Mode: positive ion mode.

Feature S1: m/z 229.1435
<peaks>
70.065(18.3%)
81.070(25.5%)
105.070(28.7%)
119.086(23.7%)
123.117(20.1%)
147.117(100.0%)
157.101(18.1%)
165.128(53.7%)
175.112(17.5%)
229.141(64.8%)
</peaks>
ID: Precursor loses 3 H2O to 175.112, CH2O2 + H2O to 165.128. By mass alone: 165.128 C11H17O+, 123.117 C9H15+, 81.070 C6H9+, 70.065 C4H8N+. Possible markers: 70.065 (proline immonium). Observed at 200 s.

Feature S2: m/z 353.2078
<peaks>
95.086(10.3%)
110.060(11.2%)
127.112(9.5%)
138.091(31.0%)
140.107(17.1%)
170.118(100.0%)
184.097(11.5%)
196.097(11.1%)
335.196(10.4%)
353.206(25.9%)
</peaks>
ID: Candidate ion formulas, none certain: C18H29N2O5+ 0.77. Top candidate: [M+H]+ of C18H28N2O5. Under C18H29N2O5+: peaks explained: 335.196 C18H27N2O4+, 196.097 C10H14NO3+, 184.097 C9H14NO3+, 170.118 C9H16NO2+, 140.107 C8H14NO+, 138.091 C8H12NO+, 127.112 C8H15O+, 110.060 C6H8NO+, 95.086 C7H11+. Observed at 200 s.

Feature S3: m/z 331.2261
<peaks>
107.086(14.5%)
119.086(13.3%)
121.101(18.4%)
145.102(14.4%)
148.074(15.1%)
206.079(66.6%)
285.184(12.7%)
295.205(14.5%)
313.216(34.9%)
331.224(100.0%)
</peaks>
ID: Precursor loses H2O to 313.216, 2 H2O to 295.205, C2H6O to 285.184. By mass alone: 145.102 C11H13+, 121.101 C9H13+, 119.086 C9H11+, 107.086 C8H11+. Observed at 200 s.

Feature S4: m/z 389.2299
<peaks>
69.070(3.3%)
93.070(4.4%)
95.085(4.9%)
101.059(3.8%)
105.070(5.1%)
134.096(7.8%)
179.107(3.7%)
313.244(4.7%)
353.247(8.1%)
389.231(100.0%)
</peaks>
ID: Best ion formula, uncertain: C21H34NaO5+. Observed at 200 s.
Structure candidates for C21H34O5 [M+Na]+, most likely first: CC12CCC(O)CC1CCC1C2C(O)CC2(C)C1CCC2(O)C(=O)CO 0.30; none of these 0.70
Peak assignments: 69.070 C5H9+; 93.070 C7H9+; 95.085 C7H11+; 101.059 C5H9O2+; 105.070 C8H9+; 179.107 C11H15O2+; 389.231 C21H34NaO5+ (precursor)

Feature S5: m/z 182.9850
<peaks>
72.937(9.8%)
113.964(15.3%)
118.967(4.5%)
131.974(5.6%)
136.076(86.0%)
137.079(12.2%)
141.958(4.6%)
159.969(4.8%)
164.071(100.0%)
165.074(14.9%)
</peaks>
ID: Likely iron adduct ion: FeC5H7N2O2+. This scan alone may not settle the call. Observed at 202 s.

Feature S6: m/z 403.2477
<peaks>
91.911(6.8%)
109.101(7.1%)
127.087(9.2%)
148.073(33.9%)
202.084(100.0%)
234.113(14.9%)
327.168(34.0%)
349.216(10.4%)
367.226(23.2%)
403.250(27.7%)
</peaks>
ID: The ion is C24H35O5+. This scan alone may not settle the call. Observed at 202 s.
Peak assignments: 109.101 C8H13+; 349.216 C24H29O2+ loss of 3 H2O; 367.226 C24H31O3+ loss of 2 H2O; 403.250 C24H35O5+ (precursor)

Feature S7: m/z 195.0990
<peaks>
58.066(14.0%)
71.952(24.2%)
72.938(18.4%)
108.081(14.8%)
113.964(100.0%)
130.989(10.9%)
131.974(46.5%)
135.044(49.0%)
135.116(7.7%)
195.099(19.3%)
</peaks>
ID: Best ion formula, uncertain: C9H16NaO3+. The call may need more than this one scan. Much of the strong signal is not assigned to this ion. Observed at 203 s.

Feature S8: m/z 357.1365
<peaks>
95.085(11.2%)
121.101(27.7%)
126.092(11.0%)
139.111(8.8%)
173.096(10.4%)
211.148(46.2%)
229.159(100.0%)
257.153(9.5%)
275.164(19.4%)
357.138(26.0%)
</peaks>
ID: Likely formula C17H24O6S ([M+H]+, ion C17H25O6S+). Observed at 203 s.
Peak assignments: 95.085 C7H11+; 121.101 C9H13+; 139.111 C9H15O+; 173.096 C12H13O+; 211.148 C16H19+; 229.159 C16H21O+; 257.153 C17H21O2+ loss of H4O4S; 275.164 C17H23O3+ loss of H2O3S; 357.138 C17H25O6S+ (precursor)

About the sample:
Organism: Rattus norvegicus
MS platform: Q Exactive
Preparation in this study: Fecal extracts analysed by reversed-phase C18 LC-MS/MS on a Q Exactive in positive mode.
Sample metadata: material: feces; setting: chronic disruption of rhythms; treatment: control diet
Project: ONR Primary - Rat - fecal
Tags: ONR, Stool, metabolomics, sleep, GNPS
MassIVE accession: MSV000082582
